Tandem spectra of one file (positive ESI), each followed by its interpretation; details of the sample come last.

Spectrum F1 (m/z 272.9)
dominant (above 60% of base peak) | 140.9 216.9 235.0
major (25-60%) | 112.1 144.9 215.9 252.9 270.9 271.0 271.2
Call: Likely inorganic or metal-containing ion. Confidence 0.65. RT = 636 s

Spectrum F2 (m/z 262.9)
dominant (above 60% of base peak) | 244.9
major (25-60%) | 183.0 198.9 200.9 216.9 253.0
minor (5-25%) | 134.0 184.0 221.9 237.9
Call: Likely inorganic or metal-containing ion. Confidence 0.65. RT = 682 s

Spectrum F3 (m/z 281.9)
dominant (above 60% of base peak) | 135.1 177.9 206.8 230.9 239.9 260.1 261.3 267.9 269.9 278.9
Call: Likely inorganic or metal-containing ion. Confidence 0.65. RT = 674 s

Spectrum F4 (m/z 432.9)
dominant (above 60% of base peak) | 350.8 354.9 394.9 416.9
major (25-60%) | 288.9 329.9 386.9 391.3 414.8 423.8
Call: Likely inorganic or metal-containing ion. Confidence 0.65. RT = 632 s

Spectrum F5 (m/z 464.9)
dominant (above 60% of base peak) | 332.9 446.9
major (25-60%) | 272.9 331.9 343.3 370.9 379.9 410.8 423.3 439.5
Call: Likely inorganic or metal-containing ion. Confidence 0.65. RT = 658 s

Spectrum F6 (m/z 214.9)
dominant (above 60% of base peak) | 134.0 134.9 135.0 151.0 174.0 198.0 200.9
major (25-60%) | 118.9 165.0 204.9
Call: Likely inorganic or metal-containing ion. Confidence 0.65. RT = 638 s

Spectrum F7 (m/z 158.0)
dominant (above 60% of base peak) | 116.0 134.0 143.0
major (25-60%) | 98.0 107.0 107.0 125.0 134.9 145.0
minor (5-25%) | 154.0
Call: Likely inorganic or metal-containing ion. Confidence 0.80. RT = 674 s

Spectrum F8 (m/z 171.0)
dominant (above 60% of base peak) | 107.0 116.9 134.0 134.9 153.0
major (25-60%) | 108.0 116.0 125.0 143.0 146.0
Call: Likely inorganic or metal-containing ion. Confidence 0.65. RT = 628 s

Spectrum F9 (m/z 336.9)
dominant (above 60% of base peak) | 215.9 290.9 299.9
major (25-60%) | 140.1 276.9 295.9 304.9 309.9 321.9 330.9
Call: Likely inorganic or metal-containing ion. Confidence 0.65. RT = 630 s

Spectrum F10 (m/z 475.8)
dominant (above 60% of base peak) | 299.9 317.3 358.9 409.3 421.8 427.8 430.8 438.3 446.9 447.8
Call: Likely inorganic or metal-containing ion. Confidence 0.65. RT = 630 s

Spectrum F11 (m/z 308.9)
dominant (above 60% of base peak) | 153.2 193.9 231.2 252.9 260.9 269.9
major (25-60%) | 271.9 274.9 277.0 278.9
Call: Likely inorganic or metal-containing ion. Confidence 0.65. RT = 629 s

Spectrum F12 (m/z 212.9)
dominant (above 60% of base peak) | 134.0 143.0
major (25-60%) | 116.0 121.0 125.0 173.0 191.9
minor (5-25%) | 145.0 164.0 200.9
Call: Likely inorganic or metal-containing ion. Confidence 0.65. RT = 681 s

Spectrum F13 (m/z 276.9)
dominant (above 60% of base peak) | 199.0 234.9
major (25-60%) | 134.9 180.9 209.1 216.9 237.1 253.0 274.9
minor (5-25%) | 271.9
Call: Likely inorganic or metal-containing ion. Confidence 0.65. RT = 671 s

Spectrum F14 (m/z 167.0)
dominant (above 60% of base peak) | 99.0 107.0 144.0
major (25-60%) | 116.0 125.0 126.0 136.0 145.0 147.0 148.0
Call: Likely inorganic or metal-containing ion. Confidence 0.65. RT = 652 s

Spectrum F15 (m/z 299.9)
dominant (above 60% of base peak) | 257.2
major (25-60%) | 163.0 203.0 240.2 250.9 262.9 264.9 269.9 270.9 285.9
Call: Likely inorganic or metal-containing ion. Confidence 0.65. RT = 671 s

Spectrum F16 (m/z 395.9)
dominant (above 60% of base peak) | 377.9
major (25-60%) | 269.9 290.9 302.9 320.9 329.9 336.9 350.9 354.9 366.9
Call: Likely inorganic or metal-containing ion. Confidence 0.65. RT = 637 s

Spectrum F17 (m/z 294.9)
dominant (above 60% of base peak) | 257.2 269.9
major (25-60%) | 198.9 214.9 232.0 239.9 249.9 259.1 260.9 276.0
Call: Likely inorganic or metal-containing ion. Confidence 0.65. RT = 674 s

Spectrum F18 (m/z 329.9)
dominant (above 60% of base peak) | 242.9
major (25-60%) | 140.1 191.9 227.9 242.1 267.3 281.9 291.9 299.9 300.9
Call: Likely inorganic or metal-containing ion. Confidence 0.65. RT = 642 s

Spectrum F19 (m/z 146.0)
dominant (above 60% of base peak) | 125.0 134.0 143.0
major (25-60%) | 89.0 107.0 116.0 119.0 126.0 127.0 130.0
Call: Likely inorganic or metal-containing ion. Confidence 0.65. RT = 654 s

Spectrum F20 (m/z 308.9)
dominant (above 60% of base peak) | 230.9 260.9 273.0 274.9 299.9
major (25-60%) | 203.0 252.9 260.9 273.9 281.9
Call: Likely inorganic or metal-containing ion. Confidence 0.65. RT = 661 s

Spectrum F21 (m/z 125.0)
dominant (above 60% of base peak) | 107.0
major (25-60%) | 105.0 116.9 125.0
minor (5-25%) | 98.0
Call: Likely inorganic or metal-containing ion. Confidence 0.65. RT = 657 s

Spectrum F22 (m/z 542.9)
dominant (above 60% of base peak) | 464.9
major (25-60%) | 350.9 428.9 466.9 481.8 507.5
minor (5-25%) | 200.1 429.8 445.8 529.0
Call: Likely inorganic or metal-containing ion. Confidence 0.65. RT = 660 s

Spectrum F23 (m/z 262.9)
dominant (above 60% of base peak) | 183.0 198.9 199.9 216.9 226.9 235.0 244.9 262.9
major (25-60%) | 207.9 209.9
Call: Likely inorganic or metal-containing ion. Confidence 0.65. RT = 649 s

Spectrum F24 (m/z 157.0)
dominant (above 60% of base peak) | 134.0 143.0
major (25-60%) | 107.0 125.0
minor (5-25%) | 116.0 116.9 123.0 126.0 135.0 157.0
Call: Likely inorganic or metal-containing ion. Confidence 0.80. RT = 685 s

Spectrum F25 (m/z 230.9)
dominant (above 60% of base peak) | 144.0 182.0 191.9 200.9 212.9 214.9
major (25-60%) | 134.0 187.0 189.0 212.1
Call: Likely inorganic or metal-containing ion. Confidence 0.65. RT = 685 s

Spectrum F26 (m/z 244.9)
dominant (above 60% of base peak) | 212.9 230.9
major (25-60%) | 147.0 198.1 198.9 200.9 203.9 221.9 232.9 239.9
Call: Likely inorganic or metal-containing ion. Confidence 0.65. RT = 623 s

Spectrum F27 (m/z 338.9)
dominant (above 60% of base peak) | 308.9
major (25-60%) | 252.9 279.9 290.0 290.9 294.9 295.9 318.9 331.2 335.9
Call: Likely inorganic or metal-containing ion. Confidence 0.65. RT = 640 s

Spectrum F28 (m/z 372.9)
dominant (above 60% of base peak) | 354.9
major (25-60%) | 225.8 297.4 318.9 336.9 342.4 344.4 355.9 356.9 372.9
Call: Likely inorganic or metal-containing ion. Confidence 0.65. RT = 643 s

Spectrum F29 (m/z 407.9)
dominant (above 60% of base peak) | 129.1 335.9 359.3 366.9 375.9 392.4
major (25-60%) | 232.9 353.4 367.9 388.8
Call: Likely inorganic or metal-containing ion. Confidence 0.65. RT = 647 s

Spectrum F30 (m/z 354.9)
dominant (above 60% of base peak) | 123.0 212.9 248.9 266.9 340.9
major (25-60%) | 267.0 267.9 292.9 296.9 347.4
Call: Likely inorganic or metal-containing ion. Confidence 0.65. RT = 654 s

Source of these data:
MS platform: maXis
Study design: Mass spectrometry of mouse samples from a maternal immune stimulation model of autism. Samples cover feces, intestine, cecum, brain and serum, plus plant feed and control runs.
Run details: dose: 2 mg per 100 uL; run type: medium control; material: plant feed
Study: Autism MIA mouse model 20140808
Keywords: proteomics
Accession: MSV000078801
